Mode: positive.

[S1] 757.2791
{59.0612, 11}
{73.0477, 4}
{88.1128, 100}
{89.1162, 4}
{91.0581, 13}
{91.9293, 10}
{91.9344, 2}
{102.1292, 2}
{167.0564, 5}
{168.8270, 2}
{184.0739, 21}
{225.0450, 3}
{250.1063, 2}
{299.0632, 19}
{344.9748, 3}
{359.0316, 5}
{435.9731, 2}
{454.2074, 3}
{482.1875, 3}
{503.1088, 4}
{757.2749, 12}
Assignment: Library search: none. No confident formula. By mass alone: 88.1128 C5H14N+, 59.0612 C2H7N2+. It comes off at 5.5 min.

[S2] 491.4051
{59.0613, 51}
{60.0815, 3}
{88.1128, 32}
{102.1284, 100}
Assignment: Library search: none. Tentative formulas, best first: C26H55N2O6+ 0.77. Assuming C26H55N2O6+: assigned ions: 102.1284 C6H16N+, 88.1128 C5H14N+, 59.0613 C2H7N2+. It comes off at 5.6 min.

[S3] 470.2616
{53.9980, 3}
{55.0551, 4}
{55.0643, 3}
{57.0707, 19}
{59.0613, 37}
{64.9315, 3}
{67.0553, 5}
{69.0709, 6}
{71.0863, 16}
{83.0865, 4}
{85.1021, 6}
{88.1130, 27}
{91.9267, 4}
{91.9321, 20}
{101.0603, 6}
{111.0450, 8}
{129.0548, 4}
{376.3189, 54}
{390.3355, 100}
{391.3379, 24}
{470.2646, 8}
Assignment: Ion formula probably C23H46BrNNaO2+. It comes off at 6.5 min.
Structure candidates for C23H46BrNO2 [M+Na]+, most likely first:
23-bromo-N-hydroxytricosanamide, O=C(CCCCCCCCCCCCCCCCCCCCCCBr)NO, p=0.07
N-bromo-N-hydroxytricosanamide, CCCCCCCCCCCCCCCCCCCCCCC(=O)N(O)Br, p=0.03
something else, p=0.90
Peak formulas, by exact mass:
470.2646 C23H46BrNNaO2+ precursor
390.3355 C23H45NNaO2+ loss of HBr
376.3189 C22H43NNaO2+ loss of CH3Br
101.0603 C5H9O2+
88.1130 C5H14N+
85.1021 C6H13+
71.0863 C5H11+
69.0709 C5H9+
67.0553 C5H7+
57.0707 C4H9+

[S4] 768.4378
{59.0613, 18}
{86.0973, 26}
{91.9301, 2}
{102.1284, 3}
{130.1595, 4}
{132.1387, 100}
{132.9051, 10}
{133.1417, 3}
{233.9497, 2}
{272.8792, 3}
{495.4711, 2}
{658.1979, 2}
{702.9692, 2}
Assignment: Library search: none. No confident formula. By mass alone: 132.1387 C7H18NO+, 86.0973 C5H12N+, 59.0613 C2H7N2+. Often a marker: 86.0973 (leucine or isoleucine immonium); isomers are possible. It comes off at 5.4 min.

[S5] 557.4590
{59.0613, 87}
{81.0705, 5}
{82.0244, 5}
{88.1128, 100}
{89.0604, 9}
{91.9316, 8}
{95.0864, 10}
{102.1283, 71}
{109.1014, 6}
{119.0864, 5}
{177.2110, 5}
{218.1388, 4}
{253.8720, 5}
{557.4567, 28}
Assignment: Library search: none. No confident formula. By mass alone: 119.0864 C9H11+, 109.1014 C8H13+, 102.1283 C6H16N+, 95.0864 C7H11+, 89.0604 C4H9O2+, 88.1128 C5H14N+, 81.0705 C6H9+, 59.0613 C2H7N2+. It comes off at 6.0 min.

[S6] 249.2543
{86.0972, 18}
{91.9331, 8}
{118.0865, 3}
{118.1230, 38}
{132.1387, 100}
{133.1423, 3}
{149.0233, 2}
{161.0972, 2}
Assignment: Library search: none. No confident formula. By mass alone: 132.1387 C7H18NO+, 118.1230 C6H16NO+. It comes off at 5.9 min.

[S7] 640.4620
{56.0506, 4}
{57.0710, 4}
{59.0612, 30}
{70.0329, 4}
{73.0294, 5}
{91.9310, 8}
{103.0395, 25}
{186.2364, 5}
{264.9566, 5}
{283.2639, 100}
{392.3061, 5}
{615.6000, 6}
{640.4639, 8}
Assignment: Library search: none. No confident formula. By mass alone: 103.0395 C4H7O3+, 59.0612 C2H7N2+. It comes off at 5.5 min.

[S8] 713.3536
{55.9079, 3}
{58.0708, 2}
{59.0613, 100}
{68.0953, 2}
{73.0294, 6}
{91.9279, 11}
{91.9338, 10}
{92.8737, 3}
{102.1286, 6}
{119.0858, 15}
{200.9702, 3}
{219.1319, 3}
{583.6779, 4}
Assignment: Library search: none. No confident formula. By mass alone: 119.0858 C9H11+, 102.1286 C6H16N+, 73.0294 C3H5O2+, 59.0613 C2H7N2+. It comes off at 5.4 min.

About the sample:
Source: Homo sapiens
Acquired on: Q-Exactive
Study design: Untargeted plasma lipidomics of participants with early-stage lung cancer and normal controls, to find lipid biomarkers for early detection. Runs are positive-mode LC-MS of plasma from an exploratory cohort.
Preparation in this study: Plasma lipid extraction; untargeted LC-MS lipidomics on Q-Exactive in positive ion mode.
Clinical group: early-stage lung cancer
Method: positive mode LC-MS, Q-Exactive
Material: plasma
Dataset: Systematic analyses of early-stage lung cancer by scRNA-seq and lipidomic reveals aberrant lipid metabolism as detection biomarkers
